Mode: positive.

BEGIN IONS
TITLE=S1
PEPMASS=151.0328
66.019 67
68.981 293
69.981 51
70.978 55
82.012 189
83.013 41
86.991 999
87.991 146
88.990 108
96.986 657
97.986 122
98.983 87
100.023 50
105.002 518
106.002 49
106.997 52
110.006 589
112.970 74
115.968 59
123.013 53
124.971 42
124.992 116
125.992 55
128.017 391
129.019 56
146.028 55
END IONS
Probably not a sample metabolite as such: magnesium adduct ion, MgC5H7N2O2+. Confidence 0.53. Retention 0.2 min.

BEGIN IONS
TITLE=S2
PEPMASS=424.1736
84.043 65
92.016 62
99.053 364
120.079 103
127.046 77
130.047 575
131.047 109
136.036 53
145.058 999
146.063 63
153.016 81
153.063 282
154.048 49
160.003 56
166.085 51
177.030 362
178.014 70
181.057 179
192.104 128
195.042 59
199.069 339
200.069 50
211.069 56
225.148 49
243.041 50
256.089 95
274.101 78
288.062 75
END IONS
Ion C16H30N3O8S+, likely [M+H]+ of C16H29N3O8S; structure open. Confidence 0.89. Retention 0.6 min.
Fragment ions: m/z 84.043 C4H6NO+; m/z 92.016 C2H6NOS+; m/z 99.053 C4H7N2O+; m/z 120.079 C8H10N+; m/z 130.047 C5H8NO3+; m/z 131.047 C9H7O+; m/z 136.036 C7H6NO2+; m/z 145.058 C5H9N2O3+; m/z 153.016 C7H5O4+; m/z 153.063 C7H9N2O2+; m/z 154.048 C7H8NO3+; m/z 160.003 C5H6NO3S+; m/z 166.085 C9H12NO2+; m/z 178.014 C5H8NO4S+; m/z 192.104 C8H18NO2S+; m/z 199.069 C8H11N2O4+; m/z 211.069 C9H11N2O4+; m/z 225.148 C13H21O3+; m/z 256.089 C10H14N3O5+

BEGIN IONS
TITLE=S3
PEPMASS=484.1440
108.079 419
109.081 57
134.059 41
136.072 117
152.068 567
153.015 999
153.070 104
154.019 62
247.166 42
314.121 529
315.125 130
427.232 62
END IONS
Ion C21H26NO12+, likely [M+H]+ of C21H25NO12; structure open. Confidence 0.88. Retention 0.7 min.
Fragment ions: m/z 108.079 C7H10N+; m/z 134.059 C8H8NO+; m/z 136.072 C8H10NO+; m/z 152.068 C8H10NO2+; m/z 153.015 C7H5O4+; m/z 247.166 C16H23O2+; m/z 314.121 C14H20NO7+

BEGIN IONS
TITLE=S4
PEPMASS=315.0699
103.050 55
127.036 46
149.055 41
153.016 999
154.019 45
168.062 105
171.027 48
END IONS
Precursor loses C6H10O5 to 153.016. No confident formula. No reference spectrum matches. Retention 0.9 min.

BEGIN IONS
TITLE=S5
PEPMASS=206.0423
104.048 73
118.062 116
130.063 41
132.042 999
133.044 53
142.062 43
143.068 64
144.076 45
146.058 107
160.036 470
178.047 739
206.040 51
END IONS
Likely xanthurenic acid, O=C(O)c1cc(O)c2cccc(O)c2n1 (C10H7NO4, [M+H]+). Likely class: Quinolines and derivatives. Confidence 0.74. Retention 1.1 min.
Chance of each structure for C10H7NO4 [M+H]+: xanthurenic acid, O=C(O)c1cc(O)c2cccc(O)c2n1, p=74%; not listed, p=26%
Fragment ions: m/z 104.048 C7H6N+; m/z 118.062 C8H8N+; m/z 132.042 C8H6NO+; m/z 160.036 C9H6NO2+; m/z 178.047 C9H8NO3+; m/z 206.040 C10H8NO4+ precursor

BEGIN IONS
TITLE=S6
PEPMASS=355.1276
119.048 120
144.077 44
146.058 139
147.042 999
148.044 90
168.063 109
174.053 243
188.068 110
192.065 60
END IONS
Ranked ion formulas (unconfirmed): C19H19N2O5+ (97% of fragment height). Top candidate: [M+H]+ of C19H18N2O5. Assuming C19H19N2O5+: peaks explained: 192.065 C10H10NO3+, 188.068 C11H10NO2+, 174.053 C10H8NO2+, 168.063 C8H10NO3+, 147.042 C9H7O2+, 146.058 C9H8NO+, 119.048 C8H7O+. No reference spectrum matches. Retention 1.2 min.

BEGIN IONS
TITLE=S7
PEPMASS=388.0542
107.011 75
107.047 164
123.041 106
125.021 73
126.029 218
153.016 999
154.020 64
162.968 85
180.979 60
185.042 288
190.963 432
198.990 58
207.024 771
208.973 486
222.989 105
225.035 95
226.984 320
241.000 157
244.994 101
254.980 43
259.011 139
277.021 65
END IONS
Precursor loses C5H7NO3 to 259.011. Ranked ion formulas (unconfirmed): C15H13F3N3O4S+ (100% of fragment height). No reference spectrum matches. Retention 1.4 min.

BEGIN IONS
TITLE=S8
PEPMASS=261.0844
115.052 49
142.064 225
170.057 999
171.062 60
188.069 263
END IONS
[M+H]+ of C13H12N2O4; best candidate, uncertain: O=C(O)C1Cc2c([nH]c3ccccc23)C(C(=O)O)N1. Confidence 0.59. Retention 1.9 min.
Chance of each structure for C13H12N2O4 [M+H]+: O=C(O)C1Cc2c([nH]c3ccccc23)C(C(=O)O)N1, p=59%; not listed, p=41%
Fragment ions: m/z 115.052 C9H7+; m/z 142.064 C10H8N+; m/z 170.057 C11H8NO+; m/z 188.069 C11H10NO2+

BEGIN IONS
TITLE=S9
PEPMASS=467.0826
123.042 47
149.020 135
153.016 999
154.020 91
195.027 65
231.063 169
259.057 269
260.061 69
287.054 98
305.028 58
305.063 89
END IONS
Ion C20H19O13+, likely [M+H]+ of C20H18O13; structure open. Confidence 0.85. Retention 1.9 min.
Fragment ions: m/z 123.042 C7H7O2+; m/z 149.020 C8H5O3+; m/z 153.016 C7H5O4+; m/z 195.027 C9H7O5+; m/z 231.063 C13H11O4+; m/z 259.057 C14H11O5+; m/z 287.054 C15H11O6+; m/z 305.028 C14H9O8+; m/z 305.063 C15H13O7+

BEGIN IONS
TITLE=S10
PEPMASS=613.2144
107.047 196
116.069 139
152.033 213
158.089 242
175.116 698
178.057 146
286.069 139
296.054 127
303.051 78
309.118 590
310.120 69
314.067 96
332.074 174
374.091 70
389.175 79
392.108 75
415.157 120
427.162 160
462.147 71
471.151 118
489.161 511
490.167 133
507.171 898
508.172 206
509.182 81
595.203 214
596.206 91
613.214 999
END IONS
Precursor loses H2O to 595.203. Ranked ion formulas (unconfirmed): C32H32F3N2O7+ (100% of fragment height); C34H33N2O9+ (95% of fragment height). Top candidate: [M+H]+ of C32H31F3N2O7. Assuming C32H32F3N2O7+: fragments: 595.203 C32H30F3N2O6+, 332.074 C16H14NO7+, 116.069 C5H10NO2+, 107.047 C7H7O+. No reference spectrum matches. Retention 2.9 min.

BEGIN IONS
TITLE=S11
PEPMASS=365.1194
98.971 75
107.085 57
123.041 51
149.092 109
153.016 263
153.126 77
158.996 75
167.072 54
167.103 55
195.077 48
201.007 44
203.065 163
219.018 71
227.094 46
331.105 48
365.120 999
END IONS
Ion formula probably C16H22NaO8+. Confidence 0.56. Retention 3.0 min.
Fragment ions: m/z 107.085 C8H11+; m/z 123.041 C5H8NaO2+; m/z 149.092 C8H14NaO+; m/z 153.016 C7H5O4+; m/z 153.126 C10H17O+; m/z 167.103 C8H16NaO2+; m/z 203.065 C10H12NaO3+; m/z 365.120 C16H22NaO8+ precursor

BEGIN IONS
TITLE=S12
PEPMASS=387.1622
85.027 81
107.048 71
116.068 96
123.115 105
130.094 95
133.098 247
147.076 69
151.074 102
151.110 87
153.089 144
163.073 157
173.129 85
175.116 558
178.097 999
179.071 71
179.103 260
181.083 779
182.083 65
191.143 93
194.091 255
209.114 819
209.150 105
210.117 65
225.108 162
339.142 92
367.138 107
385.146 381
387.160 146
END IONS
Precursor loses C6H10O5 to 225.108. Low-mass fragments fit 116.068 C5H10NO2+. No confident formula. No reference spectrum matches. Retention 3.1 min.

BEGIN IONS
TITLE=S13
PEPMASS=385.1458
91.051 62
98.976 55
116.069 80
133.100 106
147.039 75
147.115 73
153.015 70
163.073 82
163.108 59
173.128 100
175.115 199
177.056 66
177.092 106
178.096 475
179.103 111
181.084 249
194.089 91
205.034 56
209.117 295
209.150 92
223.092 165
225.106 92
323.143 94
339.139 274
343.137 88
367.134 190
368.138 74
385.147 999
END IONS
Precursor loses H2O to 367.134, CH2O2 to 339.139, C6H10O5 to 223.092. Low-mass fragments fit 133.100 C10H13+, 116.069 C5H10NO2+. No confident formula. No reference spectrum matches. Retention 3.1 min.

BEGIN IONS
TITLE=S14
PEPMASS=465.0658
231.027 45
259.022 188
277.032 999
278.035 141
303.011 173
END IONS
Ion C20H17O13+, likely [M+H]+ of C20H16O13; structure open. Confidence 0.85. Retention 3.2 min.
Fragment ions: m/z 231.027 C12H7O5+; m/z 259.022 C13H7O6+; m/z 277.032 C13H9O7+

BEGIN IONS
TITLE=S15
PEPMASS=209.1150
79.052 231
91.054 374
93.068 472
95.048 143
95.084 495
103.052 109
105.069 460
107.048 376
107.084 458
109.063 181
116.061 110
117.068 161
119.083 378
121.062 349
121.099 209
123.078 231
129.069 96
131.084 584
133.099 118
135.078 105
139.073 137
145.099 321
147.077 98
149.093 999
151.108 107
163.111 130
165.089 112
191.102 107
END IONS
[M+H-H2O]+ of C12H18O4; a weak lead is 12-hydroxyjasmonic acid, O=C(O)CC1CCC(=O)C1CC=CCCO or something close to it. Confidence 0.62. Retention 3.2 min.
Chance of each structure for C12H18O4 [M+H-H2O]+: 12-hydroxyjasmonic acid, O=C(O)CC1CCC(=O)C1CC=CCCO, p=22%; 4'-hydroxyjasmonic acid, CC(O)C=CCC1C(=O)CCC1CC(=O)O, p=6%; not listed, p=72%
Fragment ions: m/z 79.052 C6H7+; m/z 91.054 C7H7+; m/z 93.068 C7H9+; m/z 95.048 C6H7O+; m/z 95.084 C7H11+; m/z 103.052 C8H7+; m/z 105.069 C8H9+; m/z 107.048 C7H7O+; m/z 107.084 C8H11+; m/z 109.063 C7H9O+; m/z 117.068 C9H9+; m/z 119.083 C9H11+; m/z 121.062 C8H9O+; m/z 121.099 C9H13+; m/z 123.078 C8H11O+; m/z 129.069 C10H9+; m/z 131.084 C10H11+; m/z 133.099 C10H13+; m/z 135.078 C9H11O+; m/z 139.073 C8H11O2+; m/z 145.099 C11H13+; m/z 147.077 C10H11O+; m/z 149.093 C10H13O+; m/z 163.111 C11H15O+; m/z 165.089 C10H13O2+

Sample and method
Source given for the study: food metagenome
MS platform: maXis
Sample metadata: method: dilution 1x; material: Mediterranean Oregano Leaves
Dataset: GFOP - subsets - Qemistree
MassIVE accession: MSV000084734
